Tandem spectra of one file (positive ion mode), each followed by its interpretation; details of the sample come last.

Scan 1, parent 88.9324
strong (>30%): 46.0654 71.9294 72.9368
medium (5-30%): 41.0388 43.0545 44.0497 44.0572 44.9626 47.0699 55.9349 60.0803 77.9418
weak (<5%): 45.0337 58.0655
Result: Likely iron adduct ion: FeHO2+. Confidence 0.97.

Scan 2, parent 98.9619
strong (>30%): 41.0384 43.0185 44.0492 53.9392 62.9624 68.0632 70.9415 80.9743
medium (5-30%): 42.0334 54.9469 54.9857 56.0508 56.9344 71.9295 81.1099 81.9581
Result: Reads as inorganic or metal-containing ion. Confidence 0.80.

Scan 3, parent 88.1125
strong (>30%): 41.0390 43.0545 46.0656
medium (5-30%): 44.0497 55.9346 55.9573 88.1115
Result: Ion C5H14N+, likely [M+H]+ of C5H13N; structure open. Class: Organonitrogen compounds. Confidence 0.89.
Assigned peaks: 41.0390 = C3H5+; 43.0545 = C3H7+; 44.0497 = C2H6N+; 46.0656 = C2H8N+; 88.1115 = C5H14N+ precursor
Structure candidates for C5H13N [M+H]+, most likely first: N-ethylpropan-1-amine, CCCNCC (16%); N,N-dimethylpropan-1-amine, CCCN(C)C (8%); N-ethylpropan-2-amine, CCNC(C)C (4%); methanidyl-methyl-propan-2-ylazanium, [CH2-][NH+](C)C(C)C (3%); not listed (69%)

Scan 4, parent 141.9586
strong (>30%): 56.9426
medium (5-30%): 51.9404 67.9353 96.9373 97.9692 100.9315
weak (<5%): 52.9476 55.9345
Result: Reads as inorganic or metal-containing ion. Confidence 0.80.

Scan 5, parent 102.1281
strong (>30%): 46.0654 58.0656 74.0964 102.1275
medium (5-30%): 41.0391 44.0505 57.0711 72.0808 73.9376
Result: Likely Triethylamine, CCN(CC)CC (C6H15N, [M+H]+). Class: Organonitrogen compounds. Confidence 0.80.
Assigned peaks: 41.0391 = C3H5+; 46.0654 = C2H8N+; 58.0656 = C3H8N+; 72.0808 = C4H10N+; 74.0964 = C4H12N+; 102.1275 = C6H16N+ precursor
Structure candidates for C6H15N [M+H]+, most likely first: Triethylamine, CCN(CC)CC (80%); not listed (20%)

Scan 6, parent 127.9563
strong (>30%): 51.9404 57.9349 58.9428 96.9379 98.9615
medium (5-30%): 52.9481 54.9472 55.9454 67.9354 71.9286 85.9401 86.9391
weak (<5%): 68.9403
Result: Reads as inorganic or metal-containing ion. Confidence 0.80.

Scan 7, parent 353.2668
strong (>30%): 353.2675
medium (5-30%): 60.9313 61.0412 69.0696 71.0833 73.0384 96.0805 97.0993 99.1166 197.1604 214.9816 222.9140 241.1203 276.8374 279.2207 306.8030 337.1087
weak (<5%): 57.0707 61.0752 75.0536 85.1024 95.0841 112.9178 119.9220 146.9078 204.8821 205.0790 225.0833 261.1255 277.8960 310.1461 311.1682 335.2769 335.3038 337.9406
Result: Fragments with one fitting formula: 99.1166 C7H15+, 96.0805 C6H10N+, 69.0696 C5H9+. Formula: undetermined. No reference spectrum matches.

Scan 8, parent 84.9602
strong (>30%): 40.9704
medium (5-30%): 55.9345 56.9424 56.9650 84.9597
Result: Reads as inorganic or metal-containing ion. Confidence 0.80.

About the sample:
Organism: Homo sapiens
MS platform: 6545 Q-TOF LC/MS
Study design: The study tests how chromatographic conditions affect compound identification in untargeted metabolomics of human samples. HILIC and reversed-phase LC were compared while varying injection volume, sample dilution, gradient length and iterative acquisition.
Dose: 10 uL injection
Title: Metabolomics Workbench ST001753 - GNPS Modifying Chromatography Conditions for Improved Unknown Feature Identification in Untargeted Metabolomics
Tags: GNPS
Repository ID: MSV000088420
